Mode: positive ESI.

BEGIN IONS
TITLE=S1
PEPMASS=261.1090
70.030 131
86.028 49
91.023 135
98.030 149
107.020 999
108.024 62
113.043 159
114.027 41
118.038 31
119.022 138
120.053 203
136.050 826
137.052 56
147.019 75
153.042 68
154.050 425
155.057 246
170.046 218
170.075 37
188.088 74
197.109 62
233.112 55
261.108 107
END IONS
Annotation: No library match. No formula scored well. Neutral losses: C3H9NO2 to 170.046. Fragments with one fitting formula: 154.050 C7H8NO3+. Retention time: 88 s.

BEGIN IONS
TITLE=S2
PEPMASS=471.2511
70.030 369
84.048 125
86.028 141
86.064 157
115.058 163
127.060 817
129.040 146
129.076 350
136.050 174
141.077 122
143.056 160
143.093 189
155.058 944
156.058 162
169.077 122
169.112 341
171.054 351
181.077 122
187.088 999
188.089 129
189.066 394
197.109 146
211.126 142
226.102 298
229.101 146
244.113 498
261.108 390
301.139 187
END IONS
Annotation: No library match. No formula scored well. Fragments with one fitting formula: 169.077 C11H9N2+, 143.093 C5H11N4O+, 141.077 C5H9N4O+. Retention time: 87 s.

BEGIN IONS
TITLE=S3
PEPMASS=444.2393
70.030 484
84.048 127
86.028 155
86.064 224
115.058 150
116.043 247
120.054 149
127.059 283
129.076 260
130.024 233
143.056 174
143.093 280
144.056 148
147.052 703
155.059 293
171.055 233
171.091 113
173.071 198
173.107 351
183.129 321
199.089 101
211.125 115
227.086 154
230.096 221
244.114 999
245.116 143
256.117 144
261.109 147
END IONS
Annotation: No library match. No formula scored well. Fragments with one fitting formula: 173.107 C11H13N2+, 171.091 C11H11N2+, 144.056 C8H6N3+. Retention time: 86 s.

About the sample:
Sample origin: Micrococcus sp.
Instrument: impact HD
Material: culture extract of skin isolate
Setting: human skin isolate
Extract: SPE HLB, 100% MeOH elution
Medium: TSB
Study: Human Skin Microbiome Isolates
